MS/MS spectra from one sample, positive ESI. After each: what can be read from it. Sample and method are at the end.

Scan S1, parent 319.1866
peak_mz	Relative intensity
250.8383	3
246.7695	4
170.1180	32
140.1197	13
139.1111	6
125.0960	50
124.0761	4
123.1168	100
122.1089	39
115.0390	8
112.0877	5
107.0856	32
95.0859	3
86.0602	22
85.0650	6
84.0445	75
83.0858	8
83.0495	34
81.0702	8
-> Likely formula C14H23NO6 ([M+NH4]+, ion C14H27N2O6+). Another ion of the same compound would help confirm this. Estimated probability 0.79. tR 882 s.

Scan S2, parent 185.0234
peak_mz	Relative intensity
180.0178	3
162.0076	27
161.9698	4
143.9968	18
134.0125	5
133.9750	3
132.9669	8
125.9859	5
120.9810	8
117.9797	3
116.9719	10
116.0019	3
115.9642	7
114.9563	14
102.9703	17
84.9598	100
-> Likely calcium adduct ion: CaC5H9N2O3+. Estimated probability 0.93. tR 884 s.

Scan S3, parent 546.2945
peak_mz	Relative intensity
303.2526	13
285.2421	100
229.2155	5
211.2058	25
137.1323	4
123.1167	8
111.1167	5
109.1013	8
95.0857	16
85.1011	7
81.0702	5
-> Tentatively the lipid SQMG 14:0 (C23H44O11S, [M+NH4]+). Estimated probability 0.67. tR 892 s.

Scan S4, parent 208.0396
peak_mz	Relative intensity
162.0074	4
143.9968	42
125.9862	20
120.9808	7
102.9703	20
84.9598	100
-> Likely calcium adduct ion: CaC7H10N3O2+. Estimated probability 0.80. tR 900 s.

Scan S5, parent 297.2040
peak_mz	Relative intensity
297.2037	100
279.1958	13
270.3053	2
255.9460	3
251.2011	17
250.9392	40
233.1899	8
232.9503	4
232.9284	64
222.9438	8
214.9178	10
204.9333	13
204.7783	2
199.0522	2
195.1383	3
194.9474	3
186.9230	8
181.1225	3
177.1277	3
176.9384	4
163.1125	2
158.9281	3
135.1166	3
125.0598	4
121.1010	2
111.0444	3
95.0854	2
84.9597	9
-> Reads as inorganic or metal-containing ion. Estimated probability 0.80. tR 907 s.

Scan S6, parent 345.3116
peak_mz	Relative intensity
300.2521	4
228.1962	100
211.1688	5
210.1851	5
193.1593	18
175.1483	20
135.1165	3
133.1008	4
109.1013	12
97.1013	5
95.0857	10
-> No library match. Ranked ion formulas (unconfirmed): C19H41N2O3+, score 0.75. Top candidate: [M+H]+ of C19H40N2O3. Small ions: 109.1013 C8H13+, 95.0857 C7H11+. tR 913 s.

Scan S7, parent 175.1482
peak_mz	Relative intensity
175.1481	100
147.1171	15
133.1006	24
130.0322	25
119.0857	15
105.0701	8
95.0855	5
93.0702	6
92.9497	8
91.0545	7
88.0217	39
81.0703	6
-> The ion is C13H19+. May be an in-source fragment. Estimated probability 0.99. tR 914 s.

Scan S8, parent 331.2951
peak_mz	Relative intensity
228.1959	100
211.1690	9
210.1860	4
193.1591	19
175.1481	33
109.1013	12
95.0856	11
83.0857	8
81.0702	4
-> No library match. Ranked ion formulas (unconfirmed): C18H39N2O3+, score 0.67. Top candidate: [M+H]+ of C18H38N2O3. If C18H39N2O3+: fragments: 228.1959 C13H26NO2+, 175.1481 C13H19+. tR 915 s.

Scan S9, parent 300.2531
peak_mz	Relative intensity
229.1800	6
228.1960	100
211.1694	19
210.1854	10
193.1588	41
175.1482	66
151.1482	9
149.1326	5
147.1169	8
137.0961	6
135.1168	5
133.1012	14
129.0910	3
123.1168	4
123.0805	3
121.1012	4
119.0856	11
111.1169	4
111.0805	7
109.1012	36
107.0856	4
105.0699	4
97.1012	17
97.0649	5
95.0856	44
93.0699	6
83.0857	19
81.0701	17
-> Best ion formula, uncertain: C17H34NO3+. Another ion of the same compound would help confirm this. Estimated probability 0.76. tR 915 s.

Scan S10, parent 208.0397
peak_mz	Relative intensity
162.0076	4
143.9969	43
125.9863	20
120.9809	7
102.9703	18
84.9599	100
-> Likely calcium adduct ion: CaC7H10N3O2+. Estimated probability 0.80. tR 931 s.

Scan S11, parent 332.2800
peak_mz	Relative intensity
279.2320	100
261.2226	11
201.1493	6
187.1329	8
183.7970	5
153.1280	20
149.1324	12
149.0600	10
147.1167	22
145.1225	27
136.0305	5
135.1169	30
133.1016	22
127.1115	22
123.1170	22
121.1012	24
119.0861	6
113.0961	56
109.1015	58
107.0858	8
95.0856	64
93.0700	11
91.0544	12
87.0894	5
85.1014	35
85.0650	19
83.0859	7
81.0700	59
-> Likely formula C18H34O4 ([M+NH4]+, ion C18H38NO4+). Estimated probability 0.76. tR 934 s.

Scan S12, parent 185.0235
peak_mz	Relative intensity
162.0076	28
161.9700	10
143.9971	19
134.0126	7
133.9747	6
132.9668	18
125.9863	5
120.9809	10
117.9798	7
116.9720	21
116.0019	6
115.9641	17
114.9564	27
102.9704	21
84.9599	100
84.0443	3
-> Reads as inorganic or metal-containing ion. Estimated probability 0.80. tR 959 s.

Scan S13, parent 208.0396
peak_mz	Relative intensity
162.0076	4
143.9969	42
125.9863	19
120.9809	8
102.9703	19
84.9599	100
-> Likely calcium adduct ion: CaC7H10N3O2+. Estimated probability 0.80. tR 962 s.

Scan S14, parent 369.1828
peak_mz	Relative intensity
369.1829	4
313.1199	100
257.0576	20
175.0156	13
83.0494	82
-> Best ion formula, uncertain: C21H25N2O4+. Estimated probability 0.73. tR 965 s.

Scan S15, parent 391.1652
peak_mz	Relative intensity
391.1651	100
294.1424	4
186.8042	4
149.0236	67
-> Likely formula C23H22N2O4 ([M+H]+, ion C23H23N2O4+). Estimated probability 0.71. tR 966 s.
Chance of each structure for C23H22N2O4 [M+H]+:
  37% O=C(NCC(c1ccco1)N1CCc2ccccc2C1)c1ccc2c(c1)OCO2
  63% not listed

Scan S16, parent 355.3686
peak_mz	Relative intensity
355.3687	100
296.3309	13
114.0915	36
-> Peaks explained: 296.3309 C20H42N+, 114.0915 C6H12NO+. Likely formula C22H46N2O ([M+H]+, ion C22H47N2O+). Estimated probability 0.77. tR 975 s.
Chance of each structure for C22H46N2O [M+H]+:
  15% N-[18-(dimethylamino)octadecyl]acetamide, CC(=O)NCCCCCCCCCCCCCCCCCCN(C)C
  85% not listed

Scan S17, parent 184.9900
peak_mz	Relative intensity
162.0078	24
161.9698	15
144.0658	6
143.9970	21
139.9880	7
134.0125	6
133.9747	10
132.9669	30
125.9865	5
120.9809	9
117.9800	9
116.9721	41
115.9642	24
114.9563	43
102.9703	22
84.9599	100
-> Reads as inorganic or metal-containing ion. Estimated probability 0.80. tR 983 s.

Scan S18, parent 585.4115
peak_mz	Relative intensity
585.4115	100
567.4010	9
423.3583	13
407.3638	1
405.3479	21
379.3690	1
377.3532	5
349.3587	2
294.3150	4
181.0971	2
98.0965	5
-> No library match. Ranked ion formulas (unconfirmed): C31H57N2O8+, score 0.86. Top candidate: [M+H]+ of C31H56N2O8. Neutral losses: H2O to 567.4010, C6H10O5 to 423.3583, C6H12O6 to 405.3479. Small ions: 98.0965 C6H12N+. tR 983 s.

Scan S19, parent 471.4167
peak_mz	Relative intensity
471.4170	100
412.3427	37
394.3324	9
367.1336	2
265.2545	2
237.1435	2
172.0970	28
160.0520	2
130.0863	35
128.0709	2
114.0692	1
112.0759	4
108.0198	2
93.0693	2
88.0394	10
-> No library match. Ranked ion formulas (unconfirmed): C27H55N2O4+, score 0.49. Neutral losses: C3H9N to 412.3427. Small ions: 172.0970 C8H14NO3+, 130.0863 C6H12NO2+, 88.0394 C3H6NO2+. tR 989 s.

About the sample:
Source: Serratia plymuthica
Acquired on: Q-Exactive
Preparation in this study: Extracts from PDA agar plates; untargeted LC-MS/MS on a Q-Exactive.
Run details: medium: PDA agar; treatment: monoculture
Project: Fusarium - Serratia Interaction
